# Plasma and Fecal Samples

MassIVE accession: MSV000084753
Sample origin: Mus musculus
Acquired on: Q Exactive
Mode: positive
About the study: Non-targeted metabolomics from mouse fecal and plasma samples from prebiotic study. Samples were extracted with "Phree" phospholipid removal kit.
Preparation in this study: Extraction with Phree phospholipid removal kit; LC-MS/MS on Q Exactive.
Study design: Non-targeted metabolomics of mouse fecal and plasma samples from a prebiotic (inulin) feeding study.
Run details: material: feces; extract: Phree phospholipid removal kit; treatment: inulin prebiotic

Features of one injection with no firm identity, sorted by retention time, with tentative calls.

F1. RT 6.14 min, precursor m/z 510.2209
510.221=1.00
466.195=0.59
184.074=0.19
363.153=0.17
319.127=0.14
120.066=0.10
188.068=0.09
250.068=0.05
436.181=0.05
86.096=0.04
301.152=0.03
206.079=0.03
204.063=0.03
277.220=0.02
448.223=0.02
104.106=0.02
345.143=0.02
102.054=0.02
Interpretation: Low-mass fragments fit 120.066 C4H10NO3+, 86.096 C5H12N+. No confident formula. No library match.

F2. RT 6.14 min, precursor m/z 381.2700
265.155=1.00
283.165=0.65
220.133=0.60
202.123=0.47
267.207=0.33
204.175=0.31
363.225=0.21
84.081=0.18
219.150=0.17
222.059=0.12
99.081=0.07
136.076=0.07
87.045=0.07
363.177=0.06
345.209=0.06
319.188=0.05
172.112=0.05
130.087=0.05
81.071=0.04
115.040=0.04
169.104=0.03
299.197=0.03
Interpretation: Low-mass fragments fit 172.112 C12H14N+, 136.076 C8H10NO+, 130.087 C6H12NO2+, 99.081 C6H11O+, 87.045 C4H7O2+, 84.081 C5H10N+. No confident formula. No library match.

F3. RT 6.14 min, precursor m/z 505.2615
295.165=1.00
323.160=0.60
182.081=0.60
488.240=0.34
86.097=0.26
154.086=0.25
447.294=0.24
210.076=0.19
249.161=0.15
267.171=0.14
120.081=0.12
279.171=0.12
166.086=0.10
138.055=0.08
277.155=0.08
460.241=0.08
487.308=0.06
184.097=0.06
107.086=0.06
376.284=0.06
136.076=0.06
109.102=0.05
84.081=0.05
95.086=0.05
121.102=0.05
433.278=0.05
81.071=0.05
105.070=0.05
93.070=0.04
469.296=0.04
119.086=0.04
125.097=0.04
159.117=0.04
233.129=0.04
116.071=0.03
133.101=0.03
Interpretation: Low-mass fragments fit 154.086 C8H12NO2+, 138.055 C7H8NO2+, 136.076 C8H10NO+, 120.081 C8H10N+, 109.102 C8H13+, 107.086 C8H11+, 95.086 C7H11+, 86.097 C5H12N+, 84.081 C5H10N+. No confident formula. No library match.

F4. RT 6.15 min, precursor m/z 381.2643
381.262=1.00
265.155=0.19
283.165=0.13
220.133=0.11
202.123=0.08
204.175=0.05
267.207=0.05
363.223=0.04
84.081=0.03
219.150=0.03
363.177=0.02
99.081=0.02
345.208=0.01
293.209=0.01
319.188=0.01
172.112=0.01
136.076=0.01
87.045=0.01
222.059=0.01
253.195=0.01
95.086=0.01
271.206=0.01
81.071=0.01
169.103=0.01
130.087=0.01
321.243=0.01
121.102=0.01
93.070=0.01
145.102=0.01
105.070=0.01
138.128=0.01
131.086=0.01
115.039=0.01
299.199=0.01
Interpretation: Low-mass fragments fit 172.112 C12H14N+, 136.076 C8H10NO+, 99.081 C6H11O+, 87.045 C4H7O2+, 84.081 C5H10N+. No confident formula. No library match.

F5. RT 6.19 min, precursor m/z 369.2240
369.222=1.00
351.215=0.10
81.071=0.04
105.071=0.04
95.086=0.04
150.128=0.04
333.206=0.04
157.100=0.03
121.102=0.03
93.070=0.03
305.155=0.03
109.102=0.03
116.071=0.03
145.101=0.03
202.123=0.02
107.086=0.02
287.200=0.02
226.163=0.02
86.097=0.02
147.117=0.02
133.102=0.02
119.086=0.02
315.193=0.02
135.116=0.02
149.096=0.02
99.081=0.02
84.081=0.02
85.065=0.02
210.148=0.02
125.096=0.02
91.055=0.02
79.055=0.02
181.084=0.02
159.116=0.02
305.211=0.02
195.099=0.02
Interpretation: Precursor loses H2O to 351.215, 3 H2O to 315.193. Low-mass fragments fit 150.128 C10H16N+, 147.117 C11H15+, 145.101 C11H13+, 133.102 C10H13+, 121.102 C9H13+, 119.086 C9H11+, 116.071 C5H10NO2+, 109.102 C8H13+, 107.086 C8H11+, 105.071 C8H9+, 99.081 C6H11O+, 95.086 C7H11+, 93.070 C7H9+, 91.055 C7H7+, 85.065 C5H9O+, 84.081 C5H10N+, 81.071 C6H9+, 79.055 C6H7+. No confident formula. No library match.

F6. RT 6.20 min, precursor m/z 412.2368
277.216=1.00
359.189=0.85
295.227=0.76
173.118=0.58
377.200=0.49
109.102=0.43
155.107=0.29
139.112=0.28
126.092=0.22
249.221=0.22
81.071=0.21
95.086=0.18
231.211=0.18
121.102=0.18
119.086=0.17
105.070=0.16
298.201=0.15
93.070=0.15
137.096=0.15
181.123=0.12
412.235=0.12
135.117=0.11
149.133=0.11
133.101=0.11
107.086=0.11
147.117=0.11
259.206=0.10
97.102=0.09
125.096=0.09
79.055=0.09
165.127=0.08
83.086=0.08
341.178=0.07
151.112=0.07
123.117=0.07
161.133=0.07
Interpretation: The ion is C18H38NO7S+. Estimated probability 0.92.
Peak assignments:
412.235 = precursor
377.200 = C18H33O6S+ (H2O + NH3 lost)
359.189 = C18H31O5S+ (2 H2O + NH3 lost)
341.178 = C18H29O4S+ (H9NO3 lost)
298.201 = C16H28NO4+
249.221 = C17H29O+
231.211 = C17H27+
181.123 = C11H17O2+
173.118 = C9H17O3+
165.127 = C11H17O+
161.133 = C12H17+
155.107 = C9H15O2+
151.112 = C10H15O+
149.133 = C11H17+
147.117 = C11H15+
139.112 = C9H15O+
137.096 = C9H13O+
135.117 = C10H15+
133.101 = C10H13+
125.096 = C8H13O+
123.117 = C9H15+
121.102 = C9H13+
119.086 = C9H11+
109.102 = C8H13+
107.086 = C8H11+
105.070 = C8H9+
97.102 = C7H13+
95.086 = C7H11+
93.070 = C7H9+
83.086 = C6H11+
81.071 = C6H9+
79.055 = C6H7+

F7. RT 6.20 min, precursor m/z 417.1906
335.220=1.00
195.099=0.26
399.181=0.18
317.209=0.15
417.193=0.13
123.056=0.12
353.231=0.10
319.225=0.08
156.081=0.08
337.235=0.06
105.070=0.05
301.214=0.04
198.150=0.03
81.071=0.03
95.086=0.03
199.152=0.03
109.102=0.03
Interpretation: C18H34NaO7S+; most likely C18H34O7S as [M+Na]+. No structure assigned. Another ion of the same compound would help confirm this. Estimated probability 0.72.
Peak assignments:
417.193 = precursor
399.181 = C18H32NaO6S+ (H2O lost)
353.231 = C18H34NaO5+ (O2S lost)
337.235 = C18H34NaO4+ (SO3 lost)
335.220 = C18H32NaO4+ (H2O3S lost)
319.225 = C18H32NaO3+ (H2O4S lost)
195.099 = C9H16NaO3+
105.070 = C8H9+

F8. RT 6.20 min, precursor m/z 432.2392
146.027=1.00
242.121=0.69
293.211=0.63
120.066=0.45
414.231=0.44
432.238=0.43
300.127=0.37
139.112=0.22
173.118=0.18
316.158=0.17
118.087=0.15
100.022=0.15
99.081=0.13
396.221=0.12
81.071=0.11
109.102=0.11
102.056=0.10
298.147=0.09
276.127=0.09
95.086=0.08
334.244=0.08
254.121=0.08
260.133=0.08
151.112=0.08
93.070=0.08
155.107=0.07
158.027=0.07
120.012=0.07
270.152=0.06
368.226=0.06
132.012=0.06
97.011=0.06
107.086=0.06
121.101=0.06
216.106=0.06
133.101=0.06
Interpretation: Low-mass fragments fit 173.118 C9H17O3+, 155.107 C9H15O2+, 139.112 C9H15O+, 133.101 C10H13+, 121.101 C9H13+, 120.066 C4H10NO3+, 118.087 C5H12NO2+, 109.102 C8H13+, 107.086 C8H11+, 102.056 C4H8NO2+, 99.081 C6H11O+, 95.086 C7H11+, 93.070 C7H9+, 81.071 C6H9+. No confident formula. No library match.

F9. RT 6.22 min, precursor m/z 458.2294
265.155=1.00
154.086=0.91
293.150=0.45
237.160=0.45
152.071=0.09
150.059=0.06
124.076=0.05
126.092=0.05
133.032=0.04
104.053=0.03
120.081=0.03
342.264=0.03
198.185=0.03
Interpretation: Low-mass fragments fit 154.086 C8H12NO2+, 152.071 C8H10NO2+, 124.076 C7H10NO+. No confident formula. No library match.

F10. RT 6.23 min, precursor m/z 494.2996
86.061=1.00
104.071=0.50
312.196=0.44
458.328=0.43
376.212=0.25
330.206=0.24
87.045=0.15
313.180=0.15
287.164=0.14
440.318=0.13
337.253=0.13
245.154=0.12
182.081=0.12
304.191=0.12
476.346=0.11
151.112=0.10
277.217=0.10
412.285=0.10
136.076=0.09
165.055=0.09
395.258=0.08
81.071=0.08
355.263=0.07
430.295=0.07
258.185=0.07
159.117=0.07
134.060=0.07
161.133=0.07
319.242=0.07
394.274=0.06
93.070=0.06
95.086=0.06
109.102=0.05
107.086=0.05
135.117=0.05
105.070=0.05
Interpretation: Low-mass fragments fit 161.133 C12H17+, 159.117 C12H15+, 151.112 C10H15O+, 136.076 C8H10NO+, 109.102 C8H13+, 107.086 C8H11+, 104.071 C4H10NO2+, 95.086 C7H11+, 93.070 C7H9+, 87.045 C4H7O2+, 86.061 C4H8NO+, 81.071 C6H9+. No confident formula. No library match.

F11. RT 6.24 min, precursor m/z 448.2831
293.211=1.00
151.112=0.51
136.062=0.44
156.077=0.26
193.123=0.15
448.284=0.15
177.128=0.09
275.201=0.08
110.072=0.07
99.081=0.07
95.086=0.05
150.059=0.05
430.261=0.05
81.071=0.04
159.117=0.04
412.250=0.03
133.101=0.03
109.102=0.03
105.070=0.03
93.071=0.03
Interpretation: Low-mass fragments fit 156.077 C6H10N3O2+, 151.112 C10H15O+, 136.062 C5H6N5+, 110.072 C5H8N3+, 99.081 C6H11O+, 95.086 C7H11+. No confident formula. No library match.

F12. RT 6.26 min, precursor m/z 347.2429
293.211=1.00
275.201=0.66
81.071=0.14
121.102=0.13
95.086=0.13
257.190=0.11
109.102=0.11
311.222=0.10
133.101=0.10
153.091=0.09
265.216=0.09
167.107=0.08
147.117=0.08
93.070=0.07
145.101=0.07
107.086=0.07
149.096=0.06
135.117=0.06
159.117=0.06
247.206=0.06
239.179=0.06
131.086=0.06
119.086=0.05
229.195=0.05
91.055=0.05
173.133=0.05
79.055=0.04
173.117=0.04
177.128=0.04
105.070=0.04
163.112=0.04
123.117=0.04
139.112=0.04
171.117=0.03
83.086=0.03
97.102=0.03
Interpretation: C18H35O6+; most likely C18H34O6 as [M+H]+. No structure assigned. Likely class: Fatty Acyls. Estimated probability 0.99.
Candidates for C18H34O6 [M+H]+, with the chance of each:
Phloionic acid, O=C(O)CCCCCCCC(O)C(O)CCCCCCCC(=O)O (0.30)
other (0.70)
Peak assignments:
311.222 = C18H31O4+ (2 H2O lost)
293.211 = C18H29O3+ (3 H2O lost)
275.201 = C18H27O2+ (H8O4 lost)
265.216 = C17H29O2+ (CH6O4 lost)
257.190 = C18H25O+ (H10O5 lost)
247.206 = C17H27O+
229.195 = C17H25+
177.128 = C12H17O+
173.133 = C13H17+
173.117 = C9H17O3+
167.107 = C10H15O2+
159.117 = C12H15+
153.091 = C9H13O2+
149.096 = C10H13O+
147.117 = C11H15+
145.101 = C11H13+
135.117 = C10H15+
133.101 = C10H13+
131.086 = C10H11+
121.102 = C9H13+
119.086 = C9H11+
109.102 = C8H13+
107.086 = C8H11+
105.070 = C8H9+
95.086 = C7H11+
93.070 = C7H9+
91.055 = C7H7+
81.071 = C6H9+
79.055 = C6H7+

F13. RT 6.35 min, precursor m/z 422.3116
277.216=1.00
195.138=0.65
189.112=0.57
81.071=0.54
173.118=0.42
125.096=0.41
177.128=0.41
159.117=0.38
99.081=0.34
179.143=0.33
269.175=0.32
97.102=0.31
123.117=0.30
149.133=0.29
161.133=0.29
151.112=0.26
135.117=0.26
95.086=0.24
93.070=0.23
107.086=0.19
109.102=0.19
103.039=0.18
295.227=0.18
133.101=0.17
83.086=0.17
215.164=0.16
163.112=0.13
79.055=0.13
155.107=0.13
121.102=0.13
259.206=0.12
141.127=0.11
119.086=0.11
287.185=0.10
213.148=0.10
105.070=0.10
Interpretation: Likely the lipid MG 18:1;O3 (C21H40O7, [M+NH4]+). Estimated probability 0.83.
Peak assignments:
295.227 = C18H31O3+
277.216 = C18H29O2+
259.206 = C18H27O+
215.164 = C12H23O3+
213.148 = C12H21O3+
195.138 = C12H19O2+
189.112 = C9H17O4+
179.143 = C12H19O+
177.128 = C12H17O+
173.118 = C9H17O3+
163.112 = C11H15O+
161.133 = C12H17+
159.117 = C12H15+
155.107 = C9H15O2+
151.112 = C10H15O+
149.133 = C11H17+
141.127 = C9H17O+
135.117 = C10H15+
133.101 = C10H13+
125.096 = C8H13O+
123.117 = C9H15+
121.102 = C9H13+
119.086 = C9H11+
109.102 = C8H13+
107.086 = C8H11+
105.070 = C8H9+
103.039 = C4H7O3+
99.081 = C6H11O+
97.102 = C7H13+
95.086 = C7H11+
93.070 = C7H9+
83.086 = C6H11+
81.071 = C6H9+
79.055 = C6H7+

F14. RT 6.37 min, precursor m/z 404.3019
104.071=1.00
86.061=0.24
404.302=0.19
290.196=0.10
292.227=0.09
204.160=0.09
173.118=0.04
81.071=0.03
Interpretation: Best ion formula, uncertain: C21H42NO6+. Another ion of the same compound would help confirm this. Estimated probability 0.78.
Peak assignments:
404.302 = precursor
292.227 = C18H30NO2+
290.196 = C14H28NO5+
204.160 = C10H22NO3+
104.071 = C4H10NO2+
86.061 = C4H8NO+

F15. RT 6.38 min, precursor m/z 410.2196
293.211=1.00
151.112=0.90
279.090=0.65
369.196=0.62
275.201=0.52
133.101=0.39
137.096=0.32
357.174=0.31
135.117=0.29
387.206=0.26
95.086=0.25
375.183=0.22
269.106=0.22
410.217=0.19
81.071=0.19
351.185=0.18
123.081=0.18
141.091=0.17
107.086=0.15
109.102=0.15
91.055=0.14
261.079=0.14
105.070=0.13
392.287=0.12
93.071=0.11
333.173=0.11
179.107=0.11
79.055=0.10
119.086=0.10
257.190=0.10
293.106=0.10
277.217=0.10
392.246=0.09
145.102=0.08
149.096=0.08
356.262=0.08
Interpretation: Precursor loses H2O + NH3 to 375.183. Low-mass fragments fit 151.112 C10H15O+, 145.102 C11H13+, 137.096 C9H13O+, 135.117 C10H15+, 133.101 C10H13+, 123.081 C8H11O+, 119.086 C9H11+, 109.102 C8H13+, 107.086 C8H11+, 105.070 C8H9+, 95.086 C7H11+, 93.071 C7H9+, 91.055 C7H7+, 81.071 C6H9+, 79.055 C6H7+. No confident formula. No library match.

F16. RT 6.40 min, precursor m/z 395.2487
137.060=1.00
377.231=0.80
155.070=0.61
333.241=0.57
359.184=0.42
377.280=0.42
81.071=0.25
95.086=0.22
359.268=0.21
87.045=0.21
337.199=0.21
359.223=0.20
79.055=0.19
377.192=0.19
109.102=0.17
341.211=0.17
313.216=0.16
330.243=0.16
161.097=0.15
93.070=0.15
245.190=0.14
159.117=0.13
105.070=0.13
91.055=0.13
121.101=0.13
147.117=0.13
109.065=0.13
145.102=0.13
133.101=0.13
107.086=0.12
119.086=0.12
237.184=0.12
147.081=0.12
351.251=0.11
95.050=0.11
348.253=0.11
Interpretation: Low-mass fragments fit 159.117 C12H15+, 155.070 C8H11O3+, 147.117 C11H15+, 145.102 C11H13+, 133.101 C10H13+, 121.101 C9H13+, 119.086 C9H11+, 109.102 C8H13+, 109.065 C7H9O+, 107.086 C8H11+, 105.070 C8H9+, 95.086 C7H11+, 95.050 C6H7O+, 93.070 C7H9+, 91.055 C7H7+, 87.045 C4H7O2+, 81.071 C6H9+, 79.055 C6H7+. No confident formula. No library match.
